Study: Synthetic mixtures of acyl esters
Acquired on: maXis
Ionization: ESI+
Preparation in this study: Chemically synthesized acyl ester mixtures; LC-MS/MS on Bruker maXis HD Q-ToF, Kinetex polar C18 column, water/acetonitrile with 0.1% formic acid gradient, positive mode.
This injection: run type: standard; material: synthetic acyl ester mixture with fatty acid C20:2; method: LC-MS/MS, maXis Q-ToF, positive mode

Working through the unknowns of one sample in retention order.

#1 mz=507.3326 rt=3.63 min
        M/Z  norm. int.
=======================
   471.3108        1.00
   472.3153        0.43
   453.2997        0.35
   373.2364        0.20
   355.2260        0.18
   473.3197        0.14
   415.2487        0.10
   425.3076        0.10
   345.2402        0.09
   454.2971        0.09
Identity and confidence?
Best ion formula, uncertain: C29H47O7+. Estimated probability 0.66.
Peak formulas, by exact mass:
- 471.3108 C29H43O5+ loss of 2 H2O
- 453.2997 C29H41O4+ loss of 3 H2O
- 373.2364 C23H33O4+ loss of C6H14O3
- 345.2402 C22H33O3+ loss of C7H14O4

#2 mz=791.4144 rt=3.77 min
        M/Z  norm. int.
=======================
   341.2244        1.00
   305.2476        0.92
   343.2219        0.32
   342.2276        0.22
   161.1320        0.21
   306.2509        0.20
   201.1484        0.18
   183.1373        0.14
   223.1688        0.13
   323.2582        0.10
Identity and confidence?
Not annotated.

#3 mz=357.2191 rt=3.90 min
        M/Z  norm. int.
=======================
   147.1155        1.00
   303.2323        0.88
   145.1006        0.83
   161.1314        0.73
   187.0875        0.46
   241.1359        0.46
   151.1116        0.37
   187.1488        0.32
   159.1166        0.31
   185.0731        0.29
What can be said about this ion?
Fragments with one fitting formula: 159.1166 C12H15+, 151.1116 C10H15O+, 145.1006 C11H13+.

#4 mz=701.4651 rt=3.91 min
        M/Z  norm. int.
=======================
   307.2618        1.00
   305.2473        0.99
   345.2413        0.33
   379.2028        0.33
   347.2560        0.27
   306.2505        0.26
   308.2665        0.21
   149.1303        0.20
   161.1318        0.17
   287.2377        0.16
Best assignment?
No confident match or formula.

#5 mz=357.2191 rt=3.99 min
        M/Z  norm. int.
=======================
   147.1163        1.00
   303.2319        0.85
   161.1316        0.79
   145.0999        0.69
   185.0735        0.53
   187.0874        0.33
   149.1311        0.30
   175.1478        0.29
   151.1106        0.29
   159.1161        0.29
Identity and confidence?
Fragments with one fitting formula: 159.1161 C12H15+, 147.1163 C11H15+.

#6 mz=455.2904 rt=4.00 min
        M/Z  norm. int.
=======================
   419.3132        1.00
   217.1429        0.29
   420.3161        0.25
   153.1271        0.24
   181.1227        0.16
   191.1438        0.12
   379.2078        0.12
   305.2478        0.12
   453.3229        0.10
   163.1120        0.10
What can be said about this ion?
Best ion formula, uncertain: C24H45ClNaO4+. Estimated probability 0.52.
Peak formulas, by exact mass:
- 419.3132 C24H44NaO4+ loss of HCl
- 217.1429 C11H21O4+
- 181.1227 C11H17O2+
- 163.1120 C11H15O+
- 153.1271 C10H17O+

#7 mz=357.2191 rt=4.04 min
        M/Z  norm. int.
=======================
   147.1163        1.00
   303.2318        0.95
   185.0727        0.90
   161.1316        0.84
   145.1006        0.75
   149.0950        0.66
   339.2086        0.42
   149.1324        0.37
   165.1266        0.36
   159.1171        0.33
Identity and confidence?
Neutral losses: H2O to 339.2086. Fragments with one fitting formula: 159.1171 C12H15+, 147.1163 C11H15+, 145.1006 C11H13+.

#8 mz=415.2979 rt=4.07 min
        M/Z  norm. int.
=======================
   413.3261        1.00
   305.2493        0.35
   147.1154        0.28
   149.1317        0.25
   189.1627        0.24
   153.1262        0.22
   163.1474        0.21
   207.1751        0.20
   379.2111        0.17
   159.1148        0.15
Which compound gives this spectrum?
No confident match or formula.

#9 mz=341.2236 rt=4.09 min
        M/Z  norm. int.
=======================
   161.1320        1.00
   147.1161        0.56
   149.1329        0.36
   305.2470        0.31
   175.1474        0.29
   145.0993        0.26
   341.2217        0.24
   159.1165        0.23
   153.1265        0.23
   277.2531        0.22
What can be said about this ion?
Fragments with one fitting formula: 159.1165 C12H15+, 147.1161 C11H15+. Candidate ion formulas, none certain: C21H29N2O2+ (64% of fragment height); C19H34O3P+ (77% of fragment height).

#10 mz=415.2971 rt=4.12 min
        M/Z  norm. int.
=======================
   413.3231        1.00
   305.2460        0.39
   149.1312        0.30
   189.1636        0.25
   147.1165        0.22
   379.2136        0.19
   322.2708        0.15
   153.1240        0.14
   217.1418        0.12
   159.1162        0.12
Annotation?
Fragments with one fitting formula: 159.1162 C12H15+, 147.1165 C11H15+.

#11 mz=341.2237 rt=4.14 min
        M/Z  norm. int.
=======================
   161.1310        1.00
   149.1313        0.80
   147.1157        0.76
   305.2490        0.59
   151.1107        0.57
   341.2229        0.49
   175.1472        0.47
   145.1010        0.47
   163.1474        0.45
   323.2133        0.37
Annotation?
Neutral losses: H2O to 323.2133. Fragments with one fitting formula: 145.1010 C11H13+.

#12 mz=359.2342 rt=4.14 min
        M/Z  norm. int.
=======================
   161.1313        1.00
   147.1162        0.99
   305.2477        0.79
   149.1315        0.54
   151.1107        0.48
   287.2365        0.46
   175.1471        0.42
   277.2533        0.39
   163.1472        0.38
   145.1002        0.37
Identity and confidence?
Fragments with one fitting formula: 147.1162 C11H15+, 145.1002 C11H13+.

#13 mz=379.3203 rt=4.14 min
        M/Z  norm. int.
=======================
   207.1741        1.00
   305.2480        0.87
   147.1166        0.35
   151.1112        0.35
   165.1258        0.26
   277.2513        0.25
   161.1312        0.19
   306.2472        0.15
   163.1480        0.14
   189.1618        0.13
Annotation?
Likely formula C24H42O3 ([M+H]+, ion C24H43O3+). Estimated probability 0.85.
Peak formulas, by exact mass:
- 277.2513 C19H33O+ loss of C5H10O2
- 207.1741 C14H23O+ loss of C10H20O2
- 151.1112 C10H15O+
- 147.1166 C11H15+

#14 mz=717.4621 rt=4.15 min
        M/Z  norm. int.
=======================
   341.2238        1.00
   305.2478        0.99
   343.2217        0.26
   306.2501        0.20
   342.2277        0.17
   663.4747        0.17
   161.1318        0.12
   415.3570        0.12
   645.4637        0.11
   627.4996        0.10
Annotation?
Unassigned.

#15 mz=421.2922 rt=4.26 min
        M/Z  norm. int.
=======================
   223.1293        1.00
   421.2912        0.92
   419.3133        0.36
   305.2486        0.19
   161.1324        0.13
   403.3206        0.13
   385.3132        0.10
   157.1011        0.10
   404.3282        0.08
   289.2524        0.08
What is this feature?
Neutral losses: HCl to 385.3132. Fragments with one fitting formula: 157.1011 C12H13+.

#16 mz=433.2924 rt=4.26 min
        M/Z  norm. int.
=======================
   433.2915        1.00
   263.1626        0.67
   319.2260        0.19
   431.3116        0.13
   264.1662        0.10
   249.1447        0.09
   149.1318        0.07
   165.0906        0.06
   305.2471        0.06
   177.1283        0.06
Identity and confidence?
Likely formula C24H42O5 ([M+Na]+, ion C24H42NaO5+). A better scan would help confirm this. Estimated probability 0.72.
Peak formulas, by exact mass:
- 433.2915 C24H42NaO5+ (precursor)
- 319.2260 C20H31O3+ loss of C4H11NaO2
- 263.1626 C16H23O3+ loss of C8H19NaO2
- 249.1447 C13H22NaO3+ loss of C11H20O2
- 165.0906 C10H13O2+

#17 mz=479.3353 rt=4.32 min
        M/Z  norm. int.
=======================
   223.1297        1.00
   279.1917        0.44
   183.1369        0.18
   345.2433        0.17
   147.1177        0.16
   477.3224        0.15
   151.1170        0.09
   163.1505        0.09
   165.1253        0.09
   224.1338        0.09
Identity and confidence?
Best ion formula, uncertain: C26H48NaO6+. Another ion of the same compound would help confirm this. Estimated probability 0.61.
Peak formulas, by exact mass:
- 279.1917 C15H28NaO3+
- 223.1297 C11H20NaO3+
- 183.1369 C11H19O2+
- 165.1253 C9H18NaO+

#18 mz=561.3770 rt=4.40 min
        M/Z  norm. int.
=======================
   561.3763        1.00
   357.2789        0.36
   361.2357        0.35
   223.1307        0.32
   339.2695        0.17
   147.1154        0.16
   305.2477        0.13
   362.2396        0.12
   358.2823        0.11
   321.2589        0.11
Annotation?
No annotation.

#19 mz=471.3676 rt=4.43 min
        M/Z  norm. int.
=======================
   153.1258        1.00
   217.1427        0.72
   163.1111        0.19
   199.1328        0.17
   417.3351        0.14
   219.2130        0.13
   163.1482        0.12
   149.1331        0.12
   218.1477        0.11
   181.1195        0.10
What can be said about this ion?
Neutral losses: 3 H2O to 417.3351.

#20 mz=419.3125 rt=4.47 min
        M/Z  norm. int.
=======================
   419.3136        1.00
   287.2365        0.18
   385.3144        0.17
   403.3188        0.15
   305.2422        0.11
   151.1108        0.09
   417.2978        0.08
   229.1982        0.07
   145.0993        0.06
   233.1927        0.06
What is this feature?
No annotation.

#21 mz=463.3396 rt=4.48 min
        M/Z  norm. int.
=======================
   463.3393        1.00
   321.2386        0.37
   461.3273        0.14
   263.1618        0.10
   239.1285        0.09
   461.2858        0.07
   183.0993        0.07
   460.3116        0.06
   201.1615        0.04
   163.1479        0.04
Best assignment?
Best ion formula, uncertain: C26H48NaO5+. A better scan would help confirm this. Estimated probability 0.78.
Peak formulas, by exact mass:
- 463.3393 C26H48NaO5+ (precursor)
- 321.2386 C18H34NaO3+ loss of C8H14O2
- 263.1618 C14H24NaO3+
- 239.1285 C13H19O4+
- 183.0993 C8H16NaO3+

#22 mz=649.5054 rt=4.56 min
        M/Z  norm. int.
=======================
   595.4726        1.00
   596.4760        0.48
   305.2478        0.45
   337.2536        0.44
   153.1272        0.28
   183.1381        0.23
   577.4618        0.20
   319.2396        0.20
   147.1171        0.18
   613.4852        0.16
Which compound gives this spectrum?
Likely formula C39H68O7 ([M+H]+, ion C39H69O7+). Estimated probability 0.82.
Peak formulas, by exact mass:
- 595.4726 C39H63O4+ loss of 3 H2O
- 577.4618 C39H61O3+ loss of H8O4
- 183.1381 C11H19O2+
- 153.1272 C10H17O+
- 147.1171 C11H15+
Ranked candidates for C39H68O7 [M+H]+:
- CC(CCC(=O)OCCCCCCCCCCCCCCC(=O)O)C1CCC2C3C(O)CC4CC(O)CCC4(C)C3CC(O)C12C (in silico), p=13%
- something else, p=87%

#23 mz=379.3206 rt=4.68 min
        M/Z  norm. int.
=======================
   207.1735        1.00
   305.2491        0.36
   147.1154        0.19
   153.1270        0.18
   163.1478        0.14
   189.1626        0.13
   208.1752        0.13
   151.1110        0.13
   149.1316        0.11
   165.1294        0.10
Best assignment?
Likely formula C24H42O3 ([M+H]+, ion C24H43O3+). Estimated probability 0.86.
Peak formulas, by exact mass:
- 207.1735 C14H23O+ loss of C10H20O2
- 189.1626 C14H21+ loss of C10H22O3
- 153.1270 C10H17O+
- 151.1110 C10H15O+

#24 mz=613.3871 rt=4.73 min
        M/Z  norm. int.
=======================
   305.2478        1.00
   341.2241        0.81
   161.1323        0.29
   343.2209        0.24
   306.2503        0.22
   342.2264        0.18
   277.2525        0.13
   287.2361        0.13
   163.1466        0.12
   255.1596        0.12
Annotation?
Candidate ion formulas, none certain: C32H57N2O7S+ (93% of fragment height).

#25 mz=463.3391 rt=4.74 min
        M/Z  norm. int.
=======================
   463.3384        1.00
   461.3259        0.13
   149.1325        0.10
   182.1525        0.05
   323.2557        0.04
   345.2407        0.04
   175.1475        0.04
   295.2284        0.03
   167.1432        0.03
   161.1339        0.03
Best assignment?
Fragments with one fitting formula: 167.1432 C11H19O+.

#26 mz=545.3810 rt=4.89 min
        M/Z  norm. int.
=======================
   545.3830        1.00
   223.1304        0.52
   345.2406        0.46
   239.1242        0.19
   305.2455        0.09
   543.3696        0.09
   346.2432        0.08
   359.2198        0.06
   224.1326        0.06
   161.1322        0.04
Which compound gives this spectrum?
Likely formula C31H54O6 ([M+Na]+, ion C31H54NaO6+). Estimated probability 0.70.
Peak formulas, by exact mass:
- 545.3830 C31H54NaO6+ (precursor)
- 359.2198 C20H32NaO4+ loss of C11H22O2
- 239.1242 C11H20NaO4+
- 223.1304 C11H20NaO3+

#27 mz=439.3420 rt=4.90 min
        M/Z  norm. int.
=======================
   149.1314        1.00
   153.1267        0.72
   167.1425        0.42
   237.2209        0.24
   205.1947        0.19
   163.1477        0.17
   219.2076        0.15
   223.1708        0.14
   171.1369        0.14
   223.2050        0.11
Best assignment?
Likely formula C26H46O5 ([M+H]+, ion C26H47O5+). Likely class: Fatty Acyls. Estimated probability 0.72.
Peak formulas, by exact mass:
- 237.2209 C16H29O+
- 223.2050 C15H27O+
- 205.1947 C15H25+
- 171.1369 C10H19O2+
- 167.1425 C11H19O+
- 153.1267 C10H17O+

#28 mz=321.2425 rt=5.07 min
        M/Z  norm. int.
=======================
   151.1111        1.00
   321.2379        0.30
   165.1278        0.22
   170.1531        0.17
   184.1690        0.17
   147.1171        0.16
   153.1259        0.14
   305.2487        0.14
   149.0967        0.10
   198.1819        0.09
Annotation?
Likely formula C20H32O3 ([M+H]+, ion C20H33O3+). Estimated probability 0.86.
Peak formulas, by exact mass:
- 165.1278 C11H17O+ loss of C9H16O2
- 151.1111 C10H15O+ loss of C10H18O2
- 149.0967 C10H13O+ loss of C10H20O2
- 147.1171 C11H15+ loss of C9H18O3

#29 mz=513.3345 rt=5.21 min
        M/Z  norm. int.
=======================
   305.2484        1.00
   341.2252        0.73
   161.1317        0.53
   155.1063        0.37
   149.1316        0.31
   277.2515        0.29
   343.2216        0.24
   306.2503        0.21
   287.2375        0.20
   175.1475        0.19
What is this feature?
Fragments with one fitting formula: 155.1063 C9H15O2+.

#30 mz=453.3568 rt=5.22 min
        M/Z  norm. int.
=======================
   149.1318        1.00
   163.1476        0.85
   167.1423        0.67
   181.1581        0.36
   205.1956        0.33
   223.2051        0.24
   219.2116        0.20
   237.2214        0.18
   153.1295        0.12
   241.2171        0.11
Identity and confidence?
Likely formula C27H48O5 ([M+H]+, ion C27H49O5+). Estimated probability 0.72.
Peak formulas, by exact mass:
- 237.2214 C16H29O+
- 223.2051 C15H27O+
- 205.1956 C15H25+
- 181.1581 C12H21O+
- 167.1423 C11H19O+

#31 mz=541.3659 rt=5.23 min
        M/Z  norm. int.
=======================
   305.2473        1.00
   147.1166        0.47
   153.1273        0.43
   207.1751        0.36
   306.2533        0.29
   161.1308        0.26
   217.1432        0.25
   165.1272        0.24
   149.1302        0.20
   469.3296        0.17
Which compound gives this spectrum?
Fragments with one fitting formula: 165.1272 C11H17O+, 153.1273 C10H17O+, 147.1166 C11H15+.

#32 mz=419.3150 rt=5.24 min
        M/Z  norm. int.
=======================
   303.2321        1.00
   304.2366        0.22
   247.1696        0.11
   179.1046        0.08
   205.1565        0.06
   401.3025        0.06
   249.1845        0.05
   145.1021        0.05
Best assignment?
Best ion formula, uncertain: C24H44NaO4+. A better scan would help confirm this.

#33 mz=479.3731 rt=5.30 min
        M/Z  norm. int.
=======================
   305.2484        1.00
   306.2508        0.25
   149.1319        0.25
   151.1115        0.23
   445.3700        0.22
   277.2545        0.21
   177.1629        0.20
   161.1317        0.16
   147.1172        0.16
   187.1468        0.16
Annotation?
Best ion formula, uncertain: C29H51O5+. Estimated probability 0.58.
Peak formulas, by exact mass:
- 177.1629 C13H21+
- 151.1115 C10H15O+
- 147.1172 C11H15+

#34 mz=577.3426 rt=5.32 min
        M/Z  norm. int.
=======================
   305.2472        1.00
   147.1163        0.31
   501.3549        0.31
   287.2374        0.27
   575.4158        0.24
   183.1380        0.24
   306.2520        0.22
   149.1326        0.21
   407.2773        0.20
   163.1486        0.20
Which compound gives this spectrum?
Fragments with one fitting formula: 147.1163 C11H15+.
